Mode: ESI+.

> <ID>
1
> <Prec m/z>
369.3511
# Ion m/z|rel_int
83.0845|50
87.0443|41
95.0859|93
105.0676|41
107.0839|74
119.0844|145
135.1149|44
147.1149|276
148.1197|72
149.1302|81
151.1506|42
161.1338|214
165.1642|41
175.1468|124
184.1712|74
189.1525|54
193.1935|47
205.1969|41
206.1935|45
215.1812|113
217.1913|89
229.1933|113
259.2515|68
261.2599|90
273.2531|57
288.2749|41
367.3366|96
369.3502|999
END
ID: Ion formula C27H45+; adduct and structure open. Retention 9.6 min.

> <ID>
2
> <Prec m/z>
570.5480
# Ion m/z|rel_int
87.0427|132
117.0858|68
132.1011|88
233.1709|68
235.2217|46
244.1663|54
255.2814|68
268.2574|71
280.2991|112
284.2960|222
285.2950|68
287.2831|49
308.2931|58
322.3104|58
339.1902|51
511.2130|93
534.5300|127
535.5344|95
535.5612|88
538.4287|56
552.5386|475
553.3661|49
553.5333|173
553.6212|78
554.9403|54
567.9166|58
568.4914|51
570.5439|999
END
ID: Ion formula C35H72NO4+; adduct and structure open. A better scan would help confirm this. Retention 9.6 min.

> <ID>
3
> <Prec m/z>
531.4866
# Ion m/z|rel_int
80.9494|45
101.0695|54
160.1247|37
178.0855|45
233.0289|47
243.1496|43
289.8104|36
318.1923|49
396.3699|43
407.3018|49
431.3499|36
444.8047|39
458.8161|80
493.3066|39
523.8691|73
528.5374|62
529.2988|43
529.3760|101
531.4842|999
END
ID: Tentative composition C32H64N2NaO2+. This ion alone may not settle the call. Retention 9.7 min.

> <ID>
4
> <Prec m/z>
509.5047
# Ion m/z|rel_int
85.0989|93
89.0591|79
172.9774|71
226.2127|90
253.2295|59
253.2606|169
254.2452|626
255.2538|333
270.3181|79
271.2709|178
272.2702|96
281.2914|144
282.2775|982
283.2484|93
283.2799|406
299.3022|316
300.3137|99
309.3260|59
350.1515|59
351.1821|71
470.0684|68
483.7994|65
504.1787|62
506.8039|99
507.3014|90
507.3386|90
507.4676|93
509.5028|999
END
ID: Tentative composition C32H65N2O2+. A better scan would help confirm this. Retention 9.7 min.

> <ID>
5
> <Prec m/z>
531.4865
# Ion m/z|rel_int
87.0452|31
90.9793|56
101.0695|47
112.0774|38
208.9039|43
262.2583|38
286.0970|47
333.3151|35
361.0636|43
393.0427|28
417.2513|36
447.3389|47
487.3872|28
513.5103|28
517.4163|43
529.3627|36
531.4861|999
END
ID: Tentative composition C32H64N2NaO2+. This ion alone may not settle the call. Retention 9.7 min.

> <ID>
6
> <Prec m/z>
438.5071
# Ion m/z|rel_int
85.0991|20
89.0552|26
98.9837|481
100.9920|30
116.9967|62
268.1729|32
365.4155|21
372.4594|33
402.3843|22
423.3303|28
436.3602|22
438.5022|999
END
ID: Likely inorganic or metal-containing ion. Retention 9.7 min.

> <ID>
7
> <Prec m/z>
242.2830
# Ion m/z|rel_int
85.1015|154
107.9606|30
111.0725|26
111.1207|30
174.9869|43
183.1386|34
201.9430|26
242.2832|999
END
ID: Tentative composition C16H36N+. Retention 9.8 min.

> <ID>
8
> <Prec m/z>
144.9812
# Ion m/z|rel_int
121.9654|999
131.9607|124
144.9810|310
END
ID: Likely inorganic or metal-containing ion. Retention 9.8 min.

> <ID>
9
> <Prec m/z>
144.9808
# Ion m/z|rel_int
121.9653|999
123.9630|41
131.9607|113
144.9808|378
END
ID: Likely inorganic or metal-containing ion. Retention 9.8 min.

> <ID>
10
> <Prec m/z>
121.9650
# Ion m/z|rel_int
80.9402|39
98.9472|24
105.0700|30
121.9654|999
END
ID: Likely inorganic or metal-containing ion. A better scan would help confirm this. Retention 9.8 min.

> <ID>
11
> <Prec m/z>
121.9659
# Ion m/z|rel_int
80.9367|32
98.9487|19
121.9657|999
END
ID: Likely inorganic or metal-containing ion. A better scan would help confirm this. Retention 9.8 min.

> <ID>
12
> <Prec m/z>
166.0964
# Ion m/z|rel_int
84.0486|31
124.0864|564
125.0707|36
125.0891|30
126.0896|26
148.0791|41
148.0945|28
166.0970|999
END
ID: C8H12N3O+; most likely C8H11N3O as [M+H]+. No structure assigned. A better scan would help confirm this. Retention 9.9 min.
Chance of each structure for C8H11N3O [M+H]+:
- CC(=O)Nc1cnc(C)nc1C (in silico) 0.06
- N-(2,5-dimethylpyrimidin-4-yl)acetamide, CC(=O)Nc1nc(C)ncc1C (in silico) 0.05
- N-(4,6-dimethylpyrimidin-2-yl)acetamide, CC(=O)Nc1nc(C)cc(C)n1 0.05
- 1-(4,6-dimethyl-1,3,5-triazin-2-yl)propan-2-one, CC(=O)Cc1nc(C)nc(C)n1 0.05
- not listed 0.79
Annotated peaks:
- m/z 124.0864 C6H10N3+ loss of C2H2O
- m/z 125.0707 C6H9N2O+ loss of C2H3N
- m/z 166.0970 C8H12N3O+ precursor

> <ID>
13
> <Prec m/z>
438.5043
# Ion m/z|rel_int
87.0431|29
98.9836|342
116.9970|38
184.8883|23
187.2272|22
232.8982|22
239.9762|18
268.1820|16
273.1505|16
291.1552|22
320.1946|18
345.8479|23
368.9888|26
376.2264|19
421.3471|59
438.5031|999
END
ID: Likely inorganic or metal-containing ion. A better scan would help confirm this. Retention 9.9 min.

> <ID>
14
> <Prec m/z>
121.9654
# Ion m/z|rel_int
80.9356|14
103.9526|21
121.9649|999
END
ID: Likely inorganic or metal-containing ion. A better scan would help confirm this. Retention 10.0 min.

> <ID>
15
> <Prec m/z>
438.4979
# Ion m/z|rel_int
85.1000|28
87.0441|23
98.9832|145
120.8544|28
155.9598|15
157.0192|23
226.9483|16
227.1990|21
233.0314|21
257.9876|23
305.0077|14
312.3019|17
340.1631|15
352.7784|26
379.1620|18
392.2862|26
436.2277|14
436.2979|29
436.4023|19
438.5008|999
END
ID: Fragments with one fitting formula: 87.0441 C4H7O2+, 85.1000 C6H13+. Retention 10.1 min.

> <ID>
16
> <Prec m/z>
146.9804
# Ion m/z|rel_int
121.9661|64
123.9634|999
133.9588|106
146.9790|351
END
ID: Likely inorganic or metal-containing ion. Retention 10.1 min.

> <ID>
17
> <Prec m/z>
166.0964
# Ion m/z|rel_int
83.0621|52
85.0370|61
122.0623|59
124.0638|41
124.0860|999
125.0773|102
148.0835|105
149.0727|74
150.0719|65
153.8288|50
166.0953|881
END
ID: Precursor loses C2H2O to 124.0860. Fragments with one fitting formula: 124.0860 C6H10N3+. Candidate ion formulas, none certain: C8H12N3O+ 0.71. Top candidate: [M+H]+ of C8H11N3O. Retention 10.3 min.

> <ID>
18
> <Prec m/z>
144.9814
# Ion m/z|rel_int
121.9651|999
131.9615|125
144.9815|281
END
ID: Likely inorganic or metal-containing ion. Retention 10.3 min.

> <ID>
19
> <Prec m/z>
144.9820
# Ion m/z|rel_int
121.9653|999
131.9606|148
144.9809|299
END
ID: Likely inorganic or metal-containing ion. Retention 10.4 min.

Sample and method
Sample origin: Homo sapiens
MS platform: maXis impact HD
Study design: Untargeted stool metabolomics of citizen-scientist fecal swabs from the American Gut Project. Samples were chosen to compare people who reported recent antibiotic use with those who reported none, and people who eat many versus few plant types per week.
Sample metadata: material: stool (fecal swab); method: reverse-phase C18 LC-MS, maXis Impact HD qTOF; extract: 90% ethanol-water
Title: American Gut Phase 1 - Metabolomics
Keywords: human, stool, fecal, metabolome
